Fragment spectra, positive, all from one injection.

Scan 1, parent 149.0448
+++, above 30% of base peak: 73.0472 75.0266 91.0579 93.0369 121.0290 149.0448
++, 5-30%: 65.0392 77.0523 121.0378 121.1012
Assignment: Not annotated. RT = 5.2 min

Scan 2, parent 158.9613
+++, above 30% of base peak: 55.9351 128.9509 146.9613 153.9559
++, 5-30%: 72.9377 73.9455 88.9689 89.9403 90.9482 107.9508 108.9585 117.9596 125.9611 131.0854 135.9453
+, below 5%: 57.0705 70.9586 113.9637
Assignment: Likely inorganic or metal-containing ion. RT = 5.2 min

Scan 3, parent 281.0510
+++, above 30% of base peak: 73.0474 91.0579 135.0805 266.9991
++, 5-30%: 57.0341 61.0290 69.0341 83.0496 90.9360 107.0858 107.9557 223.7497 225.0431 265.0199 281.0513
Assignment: Likely siloxane background ion. RT = 5.2 min

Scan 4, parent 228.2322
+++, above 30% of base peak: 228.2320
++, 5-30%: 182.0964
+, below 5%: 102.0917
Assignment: Ion formula probably C14H30NO+. A better scan would help confirm this. RT = 5.2 min

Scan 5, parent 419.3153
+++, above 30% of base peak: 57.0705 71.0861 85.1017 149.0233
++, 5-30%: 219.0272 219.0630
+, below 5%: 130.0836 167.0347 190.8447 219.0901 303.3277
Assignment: Likely formula C26H42O4 ([M+H]+, ion C26H43O4+). RT = 5.3 min.
Candidates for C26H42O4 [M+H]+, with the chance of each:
  Diisononyl phthalate, CC(C)CCCCCCOC(=O)c1ccccc1C(=O)OCCCCCCC(C)C (0.30)
  Bis(3,5,5-trimethylhexyl) phthalate, CC(CCOC(=O)c1ccccc1C(=O)OCCC(C)CC(C)(C)C)CC(C)(C)C (0.05)
  bis(2,4-dimethylheptyl) benzene-1,2-dicarboxylate, CCCC(C)CC(C)COC(=O)c1ccccc1C(=O)OCC(C)CC(C)CCC (0.03)
  not listed (0.62)
Fragment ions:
  57.0705 C4H9+
  71.0861 C5H11+
  85.1017 C6H13+
  149.0233 C8H5O3+
  167.0347 C8H7O4+

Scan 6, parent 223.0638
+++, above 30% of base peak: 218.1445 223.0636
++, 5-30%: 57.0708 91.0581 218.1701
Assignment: Likely metal adduct ion. A better scan would help confirm this. RT = 5.3 min

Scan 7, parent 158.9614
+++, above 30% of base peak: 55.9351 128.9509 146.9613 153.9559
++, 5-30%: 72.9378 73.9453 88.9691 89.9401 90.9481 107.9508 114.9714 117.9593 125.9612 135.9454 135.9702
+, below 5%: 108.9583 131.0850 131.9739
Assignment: Likely inorganic or metal-containing ion. RT = 5.3 min

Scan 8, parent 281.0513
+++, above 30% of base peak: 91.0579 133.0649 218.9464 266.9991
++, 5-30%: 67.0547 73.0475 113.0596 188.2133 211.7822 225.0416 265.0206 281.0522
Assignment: Likely siloxane background ion. RT = 5.3 min

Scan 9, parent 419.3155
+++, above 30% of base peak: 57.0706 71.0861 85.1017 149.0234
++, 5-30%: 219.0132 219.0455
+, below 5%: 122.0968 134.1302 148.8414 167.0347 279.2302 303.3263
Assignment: Likely formula C26H42O4 ([M+H]+, ion C26H43O4+). RT = 5.4 min.
Candidates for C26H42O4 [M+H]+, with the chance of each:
  Diisononyl phthalate, CC(C)CCCCCCOC(=O)c1ccccc1C(=O)OCCCCCCC(C)C (0.30)
  Bis(3,5,5-trimethylhexyl) phthalate, CC(CCOC(=O)c1ccccc1C(=O)OCCC(C)CC(C)(C)C)CC(C)(C)C (0.05)
  bis(2,4-dimethylheptyl) benzene-1,2-dicarboxylate, CCCC(C)CC(C)COC(=O)c1ccccc1C(=O)OCC(C)CC(C)CCC (0.03)
  not listed (0.62)
Fragment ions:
  57.0706 C4H9+
  71.0861 C5H11+
  85.1017 C6H13+
  149.0234 C8H5O3+

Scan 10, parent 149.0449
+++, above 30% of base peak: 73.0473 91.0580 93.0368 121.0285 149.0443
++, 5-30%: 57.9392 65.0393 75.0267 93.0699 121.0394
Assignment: Fragments with one fitting formula: 121.0394 C6H5N2O+. RT = 5.4 min

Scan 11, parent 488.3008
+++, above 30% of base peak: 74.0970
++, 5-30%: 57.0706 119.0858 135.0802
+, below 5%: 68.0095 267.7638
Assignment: Ion formula probably C28H42NO6+. A better scan would help confirm this. RT = 5.4 min.
Fragment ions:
  57.0706 C4H9+
  74.0970 C4H12N+
  119.0858 C9H11+
  135.0802 C9H11O+

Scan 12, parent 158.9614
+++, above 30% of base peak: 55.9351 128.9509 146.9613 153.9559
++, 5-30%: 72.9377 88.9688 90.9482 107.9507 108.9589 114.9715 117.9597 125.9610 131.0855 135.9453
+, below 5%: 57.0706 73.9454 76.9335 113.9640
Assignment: Likely inorganic or metal-containing ion. RT = 5.4 min

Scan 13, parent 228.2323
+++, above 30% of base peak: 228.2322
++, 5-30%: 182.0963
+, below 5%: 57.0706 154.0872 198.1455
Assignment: Composition C14H30NO+; not identified further. A better scan would help confirm this. RT = 5.4 min

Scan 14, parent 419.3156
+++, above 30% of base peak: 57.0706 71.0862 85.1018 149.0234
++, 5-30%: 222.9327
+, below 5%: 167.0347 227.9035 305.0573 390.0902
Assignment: Likely formula C26H42O4 ([M+H]+, ion C26H43O4+). RT = 5.5 min.
Candidates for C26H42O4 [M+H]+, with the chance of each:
  Diisononyl phthalate, CC(C)CCCCCCOC(=O)c1ccccc1C(=O)OCCCCCCC(C)C (0.30)
  Bis(3,5,5-trimethylhexyl) phthalate, CC(CCOC(=O)c1ccccc1C(=O)OCCC(C)CC(C)(C)C)CC(C)(C)C (0.05)
  bis(2,4-dimethylheptyl) benzene-1,2-dicarboxylate, CCCC(C)CC(C)COC(=O)c1ccccc1C(=O)OCC(C)CC(C)CCC (0.03)
  not listed (0.62)
Fragment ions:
  57.0706 C4H9+
  71.0862 C5H11+
  85.1018 C6H13+
  149.0234 C8H5O3+

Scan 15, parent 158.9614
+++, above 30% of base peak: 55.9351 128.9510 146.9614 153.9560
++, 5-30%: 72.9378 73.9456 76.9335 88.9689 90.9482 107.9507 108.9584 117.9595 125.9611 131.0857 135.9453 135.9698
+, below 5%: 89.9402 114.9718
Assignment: Likely inorganic or metal-containing ion. RT = 5.5 min

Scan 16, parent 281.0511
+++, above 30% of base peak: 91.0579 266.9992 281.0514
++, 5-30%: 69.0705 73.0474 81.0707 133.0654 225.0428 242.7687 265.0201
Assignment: Likely siloxane background ion. RT = 5.5 min

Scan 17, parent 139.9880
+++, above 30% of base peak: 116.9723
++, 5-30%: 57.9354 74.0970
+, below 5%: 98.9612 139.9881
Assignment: Likely inorganic or metal-containing ion. RT = 5.5 min

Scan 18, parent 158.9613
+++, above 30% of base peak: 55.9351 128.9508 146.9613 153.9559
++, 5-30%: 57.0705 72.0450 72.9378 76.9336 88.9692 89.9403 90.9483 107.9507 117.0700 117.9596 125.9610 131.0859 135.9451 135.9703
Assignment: Likely inorganic or metal-containing ion. RT = 5.6 min

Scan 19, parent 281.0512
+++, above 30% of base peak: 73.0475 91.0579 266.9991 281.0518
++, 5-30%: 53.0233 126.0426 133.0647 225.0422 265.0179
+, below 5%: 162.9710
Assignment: Likely siloxane background ion. RT = 5.6 min

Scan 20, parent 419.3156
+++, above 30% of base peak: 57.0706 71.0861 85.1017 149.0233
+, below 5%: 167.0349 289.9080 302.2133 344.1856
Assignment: Likely formula C26H42O4 ([M+H]+, ion C26H43O4+). RT = 5.6 min.
Candidates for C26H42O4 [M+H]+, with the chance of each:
  Diisononyl phthalate, CC(C)CCCCCCOC(=O)c1ccccc1C(=O)OCCCCCCC(C)C (0.30)
  Bis(3,5,5-trimethylhexyl) phthalate, CC(CCOC(=O)c1ccccc1C(=O)OCCC(C)CC(C)(C)C)CC(C)(C)C (0.05)
  bis(2,4-dimethylheptyl) benzene-1,2-dicarboxylate, CCCC(C)CC(C)COC(=O)c1ccccc1C(=O)OCC(C)CC(C)CCC (0.03)
  not listed (0.62)
Fragment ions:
  57.0706 C4H9+
  71.0861 C5H11+
  85.1017 C6H13+
  149.0233 C8H5O3+

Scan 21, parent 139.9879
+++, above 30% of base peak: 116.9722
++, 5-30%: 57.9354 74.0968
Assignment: Likely inorganic or metal-containing ion. A better scan would help confirm this. RT = 5.6 min

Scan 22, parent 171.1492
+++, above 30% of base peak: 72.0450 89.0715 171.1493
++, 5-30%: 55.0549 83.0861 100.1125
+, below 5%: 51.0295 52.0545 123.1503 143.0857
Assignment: Likely formula C9H18N2O ([M+H]+, ion C9H19N2O+). RT = 5.7 min.
Candidates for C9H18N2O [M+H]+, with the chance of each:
  3-Cyclohexyl-1,1-dimethylurea, CN(C)C(=O)NC1CCCCC1 (0.28)
  not listed (0.72)
Fragment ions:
  55.0549 C4H7+ (loss of C5H12N2O)
  72.0450 C3H6NO+ (loss of C6H13N)
  83.0861 C6H11+ (loss of C3H8N2O)
  89.0715 C3H9N2O+ (loss of C6H10)
  100.1125 C6H14N+ (loss of C3H5NO)
  171.1493 C9H19N2O+ (precursor)

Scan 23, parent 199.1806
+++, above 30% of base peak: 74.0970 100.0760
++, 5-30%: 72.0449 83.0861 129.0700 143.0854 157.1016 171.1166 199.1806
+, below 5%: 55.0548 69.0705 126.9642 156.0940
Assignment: [M+H]+ of C11H22N2O; a weak lead is 3-cyclohexyl-1,1-diethylurea, CCN(CC)C(=O)NC1CCCCC1 or something close to it. Likely class: Organic carbonic acids and derivatives. RT = 5.7 min.
Candidates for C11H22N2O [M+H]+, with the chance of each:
  3-cyclohexyl-1,1-diethylurea, CCN(CC)C(=O)NC1CCCCC1 (0.37)
  not listed (0.63)
Fragment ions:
  72.0449 C3H6NO+ (loss of C8H17N)
  74.0970 C4H12N+ (loss of C7H11NO)
  83.0861 C6H11+ (loss of C5H12N2O)
  100.0760 C5H10NO+ (loss of C6H13N)
  199.1806 C11H23N2O+ (precursor)

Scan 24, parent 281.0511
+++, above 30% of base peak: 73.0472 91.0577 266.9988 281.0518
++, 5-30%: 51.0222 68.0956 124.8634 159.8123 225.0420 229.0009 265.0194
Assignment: Likely siloxane background ion. RT = 5.7 min

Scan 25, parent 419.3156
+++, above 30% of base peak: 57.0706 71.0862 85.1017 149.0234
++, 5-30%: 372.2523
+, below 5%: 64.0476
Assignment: Likely formula C26H42O4 ([M+H]+, ion C26H43O4+). RT = 5.7 min.
Candidates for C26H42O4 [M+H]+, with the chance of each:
  Diisononyl phthalate, CC(C)CCCCCCOC(=O)c1ccccc1C(=O)OCCCCCCC(C)C (0.30)
  Bis(3,5,5-trimethylhexyl) phthalate, CC(CCOC(=O)c1ccccc1C(=O)OCCC(C)CC(C)(C)C)CC(C)(C)C (0.05)
  bis(2,4-dimethylheptyl) benzene-1,2-dicarboxylate, CCCC(C)CC(C)COC(=O)c1ccccc1C(=O)OCC(C)CC(C)CCC (0.03)
  not listed (0.62)
Fragment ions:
  57.0706 C4H9+
  71.0862 C5H11+
  85.1017 C6H13+
  149.0234 C8H5O3+

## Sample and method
Listed for the study as a whole: Botrytis cinerea, Bacillus subtilis
Mass spectrometer: Q Exactive HF
This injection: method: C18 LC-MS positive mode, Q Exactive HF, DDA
Title: Botrytis-Bacillus - Interaction
